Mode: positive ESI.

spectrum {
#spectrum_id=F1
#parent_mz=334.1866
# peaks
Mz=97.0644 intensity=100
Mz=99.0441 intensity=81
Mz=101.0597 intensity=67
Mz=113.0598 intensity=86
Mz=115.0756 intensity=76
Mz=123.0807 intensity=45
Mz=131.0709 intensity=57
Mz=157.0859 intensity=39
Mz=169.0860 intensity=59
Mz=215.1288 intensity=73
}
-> Best ion formula, uncertain: C15H28NO7+. This spectrum alone may not be enough to confirm it. Estimated probability 0.77. Observed at 11.7 min.
Peak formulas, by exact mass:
- 97.0644 C6H9O+
- 99.0441 C5H7O2+
- 101.0597 C5H9O2+
- 113.0598 C6H9O2+
- 115.0756 C6H11O2+
- 123.0807 C8H11O+
- 131.0709 C6H11O3+
- 157.0859 C8H13O3+ (loss of C7H15NO4)
- 169.0860 C9H13O3+ (loss of C6H15NO4)
- 215.1288 C11H19O4+ (loss of C4H9NO3)

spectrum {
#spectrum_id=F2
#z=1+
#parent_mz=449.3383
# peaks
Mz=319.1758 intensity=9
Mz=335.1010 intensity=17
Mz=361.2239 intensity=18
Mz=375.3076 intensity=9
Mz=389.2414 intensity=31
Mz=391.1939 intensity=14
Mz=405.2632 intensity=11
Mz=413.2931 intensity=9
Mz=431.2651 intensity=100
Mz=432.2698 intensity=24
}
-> Best ion formula, uncertain: C26H45N2O4+. A better scan would help confirm this. Observed at 11.6 min.

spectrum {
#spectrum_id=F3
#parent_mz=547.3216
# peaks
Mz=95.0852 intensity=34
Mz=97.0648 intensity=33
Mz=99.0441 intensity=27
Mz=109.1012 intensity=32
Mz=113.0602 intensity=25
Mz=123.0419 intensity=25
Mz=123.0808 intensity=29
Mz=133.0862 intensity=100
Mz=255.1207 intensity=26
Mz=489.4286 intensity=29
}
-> Fragments with one fitting formula: 133.0862 C6H13O3+, 123.0808 C8H11O+, 113.0602 C6H9O2+, 109.1012 C8H13+, 99.0441 C5H7O2+, 97.0648 C6H9O+, 95.0852 C7H11+. Observed at 11.5 min.

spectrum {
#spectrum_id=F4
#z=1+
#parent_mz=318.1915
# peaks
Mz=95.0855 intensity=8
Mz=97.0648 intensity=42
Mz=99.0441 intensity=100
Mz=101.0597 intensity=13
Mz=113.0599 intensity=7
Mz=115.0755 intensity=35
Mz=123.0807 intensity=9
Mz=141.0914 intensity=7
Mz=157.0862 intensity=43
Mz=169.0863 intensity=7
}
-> C15H28NO6+; most likely C15H24O6 as [M+NH4]+. No structure assigned. Estimated probability 0.87. Observed at 11.7 min.
Chance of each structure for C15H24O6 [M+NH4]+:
- CC=COC1C(C2COC(C)(C)O2)OC2OC(C)(C)OC21 11%
- other 89%
Peak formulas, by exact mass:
- 95.0855 C7H11+
- 97.0648 C6H9O+
- 99.0441 C5H7O2+
- 101.0597 C5H9O2+
- 113.0599 C6H9O2+
- 115.0755 C6H11O2+
- 123.0807 C8H11O+ (loss of C7H17NO5)
- 141.0914 C8H13O2+ (loss of C7H15NO4)
- 157.0862 C8H13O3+ (loss of C7H15NO3)
- 169.0863 C9H13O3+ (loss of C6H15NO3)

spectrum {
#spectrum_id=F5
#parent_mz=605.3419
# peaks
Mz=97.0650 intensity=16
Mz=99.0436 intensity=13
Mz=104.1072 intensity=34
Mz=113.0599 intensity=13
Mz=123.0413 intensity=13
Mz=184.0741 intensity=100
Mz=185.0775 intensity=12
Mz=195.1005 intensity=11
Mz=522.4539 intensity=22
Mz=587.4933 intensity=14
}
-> Fragments with one fitting formula: 113.0599 C6H9O2+, 104.1072 C5H14NO+, 97.0650 C6H9O+. Observed at 11.6 min.

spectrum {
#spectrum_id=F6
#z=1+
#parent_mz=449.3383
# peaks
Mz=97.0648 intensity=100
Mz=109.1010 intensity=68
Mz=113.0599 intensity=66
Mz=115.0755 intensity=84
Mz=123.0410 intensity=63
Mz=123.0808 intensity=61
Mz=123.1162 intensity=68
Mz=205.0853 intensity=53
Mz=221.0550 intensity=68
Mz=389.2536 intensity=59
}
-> Best ion formula, uncertain: C26H45N2O4+. A better scan would help confirm this. Estimated probability 0.80. Observed at 11.6 min.
Peak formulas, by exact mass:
- 97.0648 C6H9O+
- 109.1010 C8H13+
- 113.0599 C6H9O2+
- 115.0755 C6H11O2+
- 123.0410 C2H7N2O4+
- 123.0808 C8H11O+
- 123.1162 C9H15+
- 205.0853 C12H13O3+

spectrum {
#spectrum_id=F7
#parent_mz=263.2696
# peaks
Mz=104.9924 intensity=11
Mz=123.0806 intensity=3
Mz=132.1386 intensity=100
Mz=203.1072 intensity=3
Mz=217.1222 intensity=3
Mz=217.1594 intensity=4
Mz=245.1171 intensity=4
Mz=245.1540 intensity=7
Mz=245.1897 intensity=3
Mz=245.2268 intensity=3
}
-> Best ion formula, uncertain: C14H35N2O2+. Estimated probability 0.74. Observed at 11.6 min.
Peak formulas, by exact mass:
- 132.1386 C7H18NO+ (loss of C7H17NO)

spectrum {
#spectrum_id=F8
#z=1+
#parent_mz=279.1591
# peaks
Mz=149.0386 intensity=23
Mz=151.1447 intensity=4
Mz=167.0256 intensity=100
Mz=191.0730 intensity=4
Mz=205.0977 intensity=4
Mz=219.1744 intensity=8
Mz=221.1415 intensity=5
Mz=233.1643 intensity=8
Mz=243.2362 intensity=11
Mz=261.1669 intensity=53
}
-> Ion formula C16H23O4+; adduct and structure open. A better scan would help confirm this. Much of the strong signal is not assigned to this ion. Observed at 11.7 min.

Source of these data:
MS platform: LTQ Velos ETD
Method: LC-MS/MS lipidomics positive mode
Run type: pooled QC
Project: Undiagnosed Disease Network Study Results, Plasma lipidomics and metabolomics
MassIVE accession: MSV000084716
